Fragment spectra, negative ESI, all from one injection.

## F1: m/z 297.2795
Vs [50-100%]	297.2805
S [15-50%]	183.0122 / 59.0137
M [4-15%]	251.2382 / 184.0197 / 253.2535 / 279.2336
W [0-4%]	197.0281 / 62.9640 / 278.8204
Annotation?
Formula: undetermined. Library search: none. The spectrum may be mixed. Retention time: 1.3 min. Energy setting: 40.

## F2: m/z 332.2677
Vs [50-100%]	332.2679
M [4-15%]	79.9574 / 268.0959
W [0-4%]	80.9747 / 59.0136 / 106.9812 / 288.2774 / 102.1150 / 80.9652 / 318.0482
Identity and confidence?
Ion formula probably C22H35O2-. What was isolated is the M+1 isotope of that ion. Retention time: 1.3 min. Energy setting: 40.

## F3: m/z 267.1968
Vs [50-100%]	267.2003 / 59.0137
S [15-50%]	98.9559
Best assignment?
Ion formula probably C16H27O3-. Another ion of the same compound would help confirm this. Estimated probability 0.79. The spectrum may be mixed. Retention time: 1.3 min. Energy setting: 40.
Assigned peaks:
59.0137 = C2H3O2-

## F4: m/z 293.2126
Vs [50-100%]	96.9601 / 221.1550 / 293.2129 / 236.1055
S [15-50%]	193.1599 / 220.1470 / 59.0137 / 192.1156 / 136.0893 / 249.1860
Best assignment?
Ion formula probably C18H29O3-. Another ion of the same compound would help confirm this. Estimated probability 0.88. The spectrum may be mixed. Retention time: 1.3 min. Energy setting: 40.
Assigned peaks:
59.0137 = C2H3O2-
136.0893 = C9H12O-•
192.1156 = C12H16O2-•
193.1599 = C13H21O-
220.1470 = C14H20O2-•
221.1550 = C14H21O2- loss of C4H8O
249.1860 = C16H25O2- loss of C2H4O
293.2129 = C18H29O3- (precursor)

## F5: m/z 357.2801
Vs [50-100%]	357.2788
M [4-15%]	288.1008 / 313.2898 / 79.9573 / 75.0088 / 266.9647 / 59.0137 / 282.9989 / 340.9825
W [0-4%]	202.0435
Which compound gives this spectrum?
Ion formula probably C24H37O2-. Retention time: 1.3 min. Energy setting: 40.

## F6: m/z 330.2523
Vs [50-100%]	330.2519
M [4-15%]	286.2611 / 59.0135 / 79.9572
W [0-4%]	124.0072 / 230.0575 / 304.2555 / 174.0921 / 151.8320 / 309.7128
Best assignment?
Mass differences fit CO2 to 286.2611. Formula: undetermined. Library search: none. Retention time: 1.3 min. Energy setting: 40.

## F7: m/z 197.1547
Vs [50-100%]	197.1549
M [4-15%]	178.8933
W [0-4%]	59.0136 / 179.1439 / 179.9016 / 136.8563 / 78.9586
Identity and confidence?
The ion is C12H21O2-. Retention time: 1.3 min. Energy setting: 40.

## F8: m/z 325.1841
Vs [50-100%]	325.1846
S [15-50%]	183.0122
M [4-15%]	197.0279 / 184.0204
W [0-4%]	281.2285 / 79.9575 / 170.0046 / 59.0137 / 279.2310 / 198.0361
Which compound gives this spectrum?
Tentatively 4-dodecan-6-ylbenzenesulfonic acid, CCCCCCC(CCCCC)c1ccc(S(=O)(=O)O)cc1 or a related isomer (C18H30O3S, [M-H]-). Likely class: Benzene and substituted derivatives. Estimated probability 0.52. Retention time: 1.3 min. Energy setting: 40.
Assigned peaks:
183.0122 = C8H7O3S-
184.0204 = C8H8O3S-•
197.0279 = C9H9O3S-
325.1846 = C18H29O3S- (precursor)
Ranked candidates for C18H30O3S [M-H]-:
4-dodecan-3-ylbenzenesulfonic acid, CCCCCCCCCC(CC)c1ccc(S(=O)(=O)O)cc1 0.30
4-dodecan-2-ylbenzenesulfonic acid, CCCCCCCCCCC(C)c1ccc(S(=O)(=O)O)cc1 0.09
4-dodecan-6-ylbenzenesulfonic acid, CCCCCCC(CCCCC)c1ccc(S(=O)(=O)O)cc1 0.03
4-(4,6,8-trimethylnonan-3-yl)benzenesulfonic acid, CCC(c1ccc(S(=O)(=O)O)cc1)C(C)CC(C)CC(C)C 0.03
something else 0.55

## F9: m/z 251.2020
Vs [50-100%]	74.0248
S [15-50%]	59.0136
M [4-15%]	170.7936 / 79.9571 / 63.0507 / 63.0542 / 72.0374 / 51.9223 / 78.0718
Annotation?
The ion is C16H27O2-. This scan alone may not settle the call. Much of the strong signal is not assigned to this ion. Retention time: 1.3 min. Energy setting: 40.

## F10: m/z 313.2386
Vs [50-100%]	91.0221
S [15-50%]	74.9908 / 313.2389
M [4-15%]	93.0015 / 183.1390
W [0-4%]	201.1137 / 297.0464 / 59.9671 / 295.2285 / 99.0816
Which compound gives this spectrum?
Ion formula probably C18H33O4-. Another ion of the same compound would help confirm this. Much of the strong signal is not assigned to this ion. The spectrum may be mixed. Retention time: 1.3 min. Energy setting: 40.

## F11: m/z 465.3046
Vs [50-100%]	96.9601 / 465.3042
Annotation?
[M-H]- of C27H46O4S; best candidate, uncertain: cholesterol sulfate, CC(C)CCCC(C)C1CCC2C3CC=C4CC(OS(=O)(=O)O)CCC4(C)C3CCC12C. Likely class: Steroids and steroid derivatives. Estimated probability 0.52. Retention time: 1.3 min. Energy setting: 40.
Assigned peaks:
96.9601 = HO4S-
465.3042 = C27H45O4S- (precursor)
Ranked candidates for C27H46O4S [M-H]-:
cholesterol sulfate, CC(C)CCCC(C)C1CCC2C3CC=C4CC(OS(=O)(=O)O)CCC4(C)C3CCC12C 0.52
CC(CCC(C)(C)C)C1CCC2C3CC=C4CC(OS(=O)(=O)O)CCC4(C)C3CCC12C 0.05
CC(C)CCCC(C)C1CCC2C3CC=C4C(OS(=O)(=O)O)CCCC4(C)C3CCC12C 0.04
something else 0.39

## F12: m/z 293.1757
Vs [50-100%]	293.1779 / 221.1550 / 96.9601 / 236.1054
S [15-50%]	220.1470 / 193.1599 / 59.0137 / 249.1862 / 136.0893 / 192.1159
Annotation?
Mass differences fit CO2 to 249.1862. Formula: undetermined. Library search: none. Retention time: 1.3 min. Energy setting: 40.

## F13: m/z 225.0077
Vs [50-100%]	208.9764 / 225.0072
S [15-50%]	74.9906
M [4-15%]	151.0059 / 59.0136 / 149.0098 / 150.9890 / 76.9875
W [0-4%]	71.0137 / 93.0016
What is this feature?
Tentative formulas, best first: C6H9O7S- (score 0.55, explains 59%). If right, neutral C6H10O7S, [M-H]-. Assuming C6H9O7S-: peaks explained: 208.9764 C5H5O7S-, 150.9890 C3H3O7-, 149.0098 C4H5O6-, 76.9875 CHO4-, 74.9906 C2H3OS-, 59.0136 C2H3O2-. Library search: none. The spectrum may be mixed. Retention time: 1.4 min. Energy setting: 40.

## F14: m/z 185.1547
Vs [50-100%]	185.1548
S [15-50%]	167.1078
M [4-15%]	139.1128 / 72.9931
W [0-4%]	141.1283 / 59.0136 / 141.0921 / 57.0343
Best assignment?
Ion C11H21O2-, likely [M-H]- of C11H22O2; structure open. The spectrum may be mixed. Retention time: 1.4 min. Energy setting: 40.

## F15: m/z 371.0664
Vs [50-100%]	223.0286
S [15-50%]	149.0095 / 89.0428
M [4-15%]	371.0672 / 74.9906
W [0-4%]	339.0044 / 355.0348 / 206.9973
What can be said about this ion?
Tentative formulas, best first: C13H15N4O7S- (score 0.22, explains 94%). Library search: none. Retention time: 1.4 min. Energy setting: 40.

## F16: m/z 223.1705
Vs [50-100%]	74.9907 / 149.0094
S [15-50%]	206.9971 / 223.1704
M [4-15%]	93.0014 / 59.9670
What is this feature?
Ion formula probably C14H23O2-. Another ion of the same compound would help confirm this. The spectrum may be mixed. Retention time: 1.4 min. Energy setting: 40.

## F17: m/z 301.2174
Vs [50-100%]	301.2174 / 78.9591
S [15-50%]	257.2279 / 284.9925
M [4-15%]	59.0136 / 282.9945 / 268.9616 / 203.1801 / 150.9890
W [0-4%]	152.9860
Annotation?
The ion is C20H29O2-. Retention time: 1.4 min. Energy setting: 40.

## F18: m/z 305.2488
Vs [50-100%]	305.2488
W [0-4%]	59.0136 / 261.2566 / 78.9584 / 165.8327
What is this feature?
Tentatively the lipid FA 20:3 (C20H34O2, [M-H]-). Estimated probability 0.64. Retention time: 1.4 min. Energy setting: 40.
Assigned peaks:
59.0136 = C2H3O2-
305.2488 = C20H33O2- (precursor)

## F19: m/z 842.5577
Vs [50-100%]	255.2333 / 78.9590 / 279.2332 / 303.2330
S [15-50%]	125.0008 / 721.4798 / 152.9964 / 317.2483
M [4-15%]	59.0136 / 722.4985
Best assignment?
Formula: undetermined. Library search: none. Retention time: 1.4 min. Energy setting: 40.

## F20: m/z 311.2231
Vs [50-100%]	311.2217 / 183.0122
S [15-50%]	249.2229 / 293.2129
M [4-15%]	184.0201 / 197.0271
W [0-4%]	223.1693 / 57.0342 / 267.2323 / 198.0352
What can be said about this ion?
The ion is C18H31O4-. The spectrum may be mixed. Retention time: 1.4 min. Energy setting: 40.

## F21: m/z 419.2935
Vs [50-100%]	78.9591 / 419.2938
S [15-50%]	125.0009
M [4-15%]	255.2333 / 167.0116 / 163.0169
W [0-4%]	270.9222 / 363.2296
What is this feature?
Tentative formulas, best first: C22H44O5P- (score 0.64, explains 75%). If right, neutral C22H45O5P, [M-H]-. Assuming C22H44O5P-: fragment formulas: 255.2333 C16H31O2-, 167.0116 C4H8O5P-, 163.0169 C5H8O4P-, 125.0009 C2H6O4P-, 78.9591 O3P-. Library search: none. Retention time: 1.4 min. Energy setting: 40.

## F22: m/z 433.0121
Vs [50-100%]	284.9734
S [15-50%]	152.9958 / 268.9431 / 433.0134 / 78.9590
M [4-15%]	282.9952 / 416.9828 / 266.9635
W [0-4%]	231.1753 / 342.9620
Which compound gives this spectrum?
Reads as inorganic or metal-containing ion. Estimated probability 0.80. Retention time: 1.4 min. Energy setting: 40.

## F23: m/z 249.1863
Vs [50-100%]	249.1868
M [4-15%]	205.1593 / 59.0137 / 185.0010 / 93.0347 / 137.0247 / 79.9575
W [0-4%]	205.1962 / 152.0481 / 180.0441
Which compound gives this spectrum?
Ion C16H25O2-, likely [M-H]- of C16H26O2; structure open. Estimated probability 0.84. Retention time: 1.4 min. Energy setting: 40.
Assigned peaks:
59.0137 = C2H3O2-
93.0347 = C6H5O-
205.1593 = C14H21O- loss of C2H4O
205.1962 = C15H25- loss of CO2
249.1868 = C16H25O2- (precursor)

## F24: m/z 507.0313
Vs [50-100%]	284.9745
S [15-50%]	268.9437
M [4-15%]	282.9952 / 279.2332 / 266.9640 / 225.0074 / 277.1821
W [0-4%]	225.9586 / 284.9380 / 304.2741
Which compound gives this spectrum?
Reads as inorganic or metal-containing ion. Estimated probability 0.80. Retention time: 1.4 min. Energy setting: 40.

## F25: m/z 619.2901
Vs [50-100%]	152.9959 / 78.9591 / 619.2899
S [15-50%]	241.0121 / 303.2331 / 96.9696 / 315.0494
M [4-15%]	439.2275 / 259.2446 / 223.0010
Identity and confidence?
Tentatively the lipid LPI 20:4 (C29H49O12P, [M-H]-). Estimated probability 0.52. Retention time: 1.4 min. Energy setting: 40.
Assigned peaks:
78.9591 = O3P-
96.9696 = H2O4P-
152.9959 = C3H6O5P-
223.0010 = C6H8O7P-
241.0121 = C6H10O8P-
303.2331 = C20H31O2-
315.0494 = C9H16O10P-
619.2899 = C29H48O12P- (precursor)

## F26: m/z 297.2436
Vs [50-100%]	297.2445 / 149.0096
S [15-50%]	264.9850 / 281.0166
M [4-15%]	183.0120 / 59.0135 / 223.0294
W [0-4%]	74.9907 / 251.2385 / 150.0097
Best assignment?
The ion is C18H33O3-. The spectrum may be mixed. Retention time: 1.5 min. Energy setting: 40.

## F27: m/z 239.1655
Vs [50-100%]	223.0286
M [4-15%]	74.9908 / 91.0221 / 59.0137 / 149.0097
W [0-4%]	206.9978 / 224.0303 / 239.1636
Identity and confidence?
The ion is C14H23O3-. This scan alone may not settle the call. Much of the strong signal is not assigned to this ion. The spectrum may be mixed. Retention time: 1.5 min. Energy setting: 40.

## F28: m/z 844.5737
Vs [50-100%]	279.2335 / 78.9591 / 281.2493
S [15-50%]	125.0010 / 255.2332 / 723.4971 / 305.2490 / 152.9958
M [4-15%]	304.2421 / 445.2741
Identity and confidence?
Ion formula probably C45H83NO11P-. Estimated probability 0.59. Retention time: 1.5 min. Energy setting: 40.
Assigned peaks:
78.9591 = O3P-
125.0010 = C2H6O4P-
152.9958 = C3H6O5P-
255.2332 = C16H31O2-
279.2335 = C18H31O2-
281.2493 = C18H33O2-
305.2490 = C20H33O2-
445.2741 = C30H37O3-
723.4971 = C41H72O8P-
Ranked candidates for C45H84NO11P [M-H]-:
CCCCCCCCC=CCCCCCCCC(=O)OCC(COP(=O)(O)OCCNC(=O)OCCOC)OC(=O)CCCCCCCC=CCCCCCCCC 0.13
something else 0.87

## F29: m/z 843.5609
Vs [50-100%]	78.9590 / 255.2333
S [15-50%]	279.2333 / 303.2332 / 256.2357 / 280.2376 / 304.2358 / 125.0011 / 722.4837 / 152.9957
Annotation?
Formula: undetermined. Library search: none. Retention time: 1.5 min. Energy setting: 40.

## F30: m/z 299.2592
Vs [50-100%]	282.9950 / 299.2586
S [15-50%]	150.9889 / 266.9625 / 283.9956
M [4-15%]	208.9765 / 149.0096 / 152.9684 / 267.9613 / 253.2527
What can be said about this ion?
The ion is C18H35O3-. This scan alone may not settle the call. The spectrum may be mixed. Retention time: 1.5 min. Energy setting: 40.

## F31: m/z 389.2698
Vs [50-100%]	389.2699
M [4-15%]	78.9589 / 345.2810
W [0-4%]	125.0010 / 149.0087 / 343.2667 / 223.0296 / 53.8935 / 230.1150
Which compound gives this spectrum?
Ion formula probably C24H37O4-. Retention time: 1.5 min. Energy setting: 40.

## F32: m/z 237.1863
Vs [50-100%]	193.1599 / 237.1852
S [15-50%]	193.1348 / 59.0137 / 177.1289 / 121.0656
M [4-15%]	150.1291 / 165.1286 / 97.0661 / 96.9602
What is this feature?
Ion C15H25O2-, likely [M-H]- of C15H26O2; structure open. Estimated probability 0.72. The spectrum may be mixed. Retention time: 1.5 min. Energy setting: 40.
Assigned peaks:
59.0137 = C2H3O2-
97.0661 = C6H9O-
121.0656 = C8H9O-
165.1286 = C11H17O- loss of C4H8O
177.1289 = C12H17O- loss of C3H8O
193.1599 = C13H21O- loss of C2H4O
237.1852 = C15H25O2- (precursor)

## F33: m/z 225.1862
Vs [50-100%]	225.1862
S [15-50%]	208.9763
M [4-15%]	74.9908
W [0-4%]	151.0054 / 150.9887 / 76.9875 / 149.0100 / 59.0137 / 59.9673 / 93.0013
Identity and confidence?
The ion is C14H25O2-. Retention time: 1.5 min. Energy setting: 40.

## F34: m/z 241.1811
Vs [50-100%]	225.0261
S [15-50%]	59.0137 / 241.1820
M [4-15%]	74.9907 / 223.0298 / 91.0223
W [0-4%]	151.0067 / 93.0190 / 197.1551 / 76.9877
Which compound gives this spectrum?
Ion formula probably C14H25O3-. The spectrum may be mixed. Retention time: 1.5 min. Energy setting: 40.

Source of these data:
Mass spectrometer: Thermo Q Exactive HF-X Orbitrap
This injection: method: negative ion data-dependent MS/MS; run type: pooled QC; chromatography: HILIC; SeQuant ZIC- pHILIC (150 x 2.1mm,5um); material: Blood (serum)
Dataset: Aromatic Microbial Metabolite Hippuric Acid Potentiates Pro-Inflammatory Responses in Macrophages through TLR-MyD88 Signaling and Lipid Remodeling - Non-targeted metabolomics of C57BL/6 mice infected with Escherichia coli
